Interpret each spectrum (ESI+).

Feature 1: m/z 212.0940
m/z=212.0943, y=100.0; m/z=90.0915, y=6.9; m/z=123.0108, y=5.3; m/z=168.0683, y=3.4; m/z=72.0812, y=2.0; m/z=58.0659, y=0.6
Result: Composition C7H18NO4S+; not identified further. Likely class: Organic sulfonic acids and derivatives. RT 7.8 min. Collision energy 35.
Chance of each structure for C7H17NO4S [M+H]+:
- C[N+](C)(CCO)CCCS(=O)(=O)[O-]: 30%
- none of these: 70%

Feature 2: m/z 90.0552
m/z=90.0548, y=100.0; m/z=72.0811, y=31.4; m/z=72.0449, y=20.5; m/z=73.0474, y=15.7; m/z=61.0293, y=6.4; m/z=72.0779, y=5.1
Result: Mass differences fit H2O to 72.0449. Composition C3H8NO2+; not identified further. RT 7.9 min. Collision energy 35.

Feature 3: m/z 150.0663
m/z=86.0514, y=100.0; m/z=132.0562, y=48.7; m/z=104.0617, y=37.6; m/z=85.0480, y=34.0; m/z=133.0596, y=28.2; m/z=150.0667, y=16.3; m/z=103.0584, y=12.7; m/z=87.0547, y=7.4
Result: Mass differences fit H2O to 132.0562, CH2O2 to 104.0617, CH2O2 + H2O to 86.0514. Composition C5H10NO4+; not identified further. The selected precursor is its M+2 isotope peak. RT 7.7 min. Collision energy 35.

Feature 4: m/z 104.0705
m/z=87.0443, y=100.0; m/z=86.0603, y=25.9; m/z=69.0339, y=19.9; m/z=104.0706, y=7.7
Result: Mass differences fit NH3 to 87.0443, H2O to 86.0603, H2O + NH3 to 69.0339. [M+H]+ of C4H9NO2, probably gamma-Aminobutyric acid, NCCCC(=O)O. RT 7.6 min. Collision energy 35.
Chance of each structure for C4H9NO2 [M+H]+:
- gamma-Aminobutyric acid, NCCCC(=O)O: 75%
- none of these: 25%

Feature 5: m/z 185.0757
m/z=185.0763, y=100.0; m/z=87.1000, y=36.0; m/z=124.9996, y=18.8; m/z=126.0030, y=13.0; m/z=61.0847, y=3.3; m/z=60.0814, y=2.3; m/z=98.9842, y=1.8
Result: Mass differences fit C3H9N to 126.0030, H3PO4 to 87.1000. Composition C5H15NO4P+; not identified further. The selected precursor is its M+1 isotope peak. RT 7.9 min. Collision energy 35.

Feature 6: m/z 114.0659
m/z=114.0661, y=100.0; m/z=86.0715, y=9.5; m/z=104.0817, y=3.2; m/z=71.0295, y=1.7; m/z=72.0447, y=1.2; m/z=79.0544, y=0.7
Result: Mass differences fit CO to 86.0715. [M+H]+ of C4H7N3O; best candidate, uncertain: Creatinine, CN1CC(=O)NC1=N. RT 7.7 min. Collision energy 35.
Chance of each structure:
- Creatinine, CN1CC(=O)NC1=N as [M+H]+: 53%
- Creatine, CN(CC(=O)O)C(=N)N as [M+H-H2O]+: 12%
- none of these: 35%

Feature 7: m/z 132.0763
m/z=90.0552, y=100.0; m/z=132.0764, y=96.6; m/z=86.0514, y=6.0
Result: [M+H]+ of C4H9N3O2, probably Creatine, CN(CC(=O)O)C(=N)N. Likely class: Carboxylic acids and derivatives. RT 7.9 min. Collision energy 35.
Chance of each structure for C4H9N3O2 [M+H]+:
- Creatine, CN(CC(=O)O)C(=N)N: 84%
- none of these: 16%

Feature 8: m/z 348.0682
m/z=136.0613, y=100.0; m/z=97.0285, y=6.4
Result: [M+H]+ of C10H14N5O7P, probably adenosine 5'-monophosphate, Nc1ncnc2c1ncn2C1OC(COP(=O)(O)O)C(O)C1O. Likely class: Purine nucleotides. RT 7.6 min. Collision energy 35.
Chance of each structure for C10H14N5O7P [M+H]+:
- adenosine 5'-monophosphate, Nc1ncnc2c1ncn2C1OC(COP(=O)(O)O)C(O)C1O: 78%
- 2'-Adenylic acid, Nc1ncnc2c1ncn2C1OC(CO)C(O)C1OP(=O)(O)O: 4%
- none of these: 18%

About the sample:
Species: Mus musculus
Mass spectrometer: Thermo Q Exactive Orbitrap
Health: normal pregnancy (euglycemic)
Material: fetal brain
Treatment: 13C-glucose infusion of dam for 3 hours
Time: embryonic day 15
Genotype: wild type dam
Run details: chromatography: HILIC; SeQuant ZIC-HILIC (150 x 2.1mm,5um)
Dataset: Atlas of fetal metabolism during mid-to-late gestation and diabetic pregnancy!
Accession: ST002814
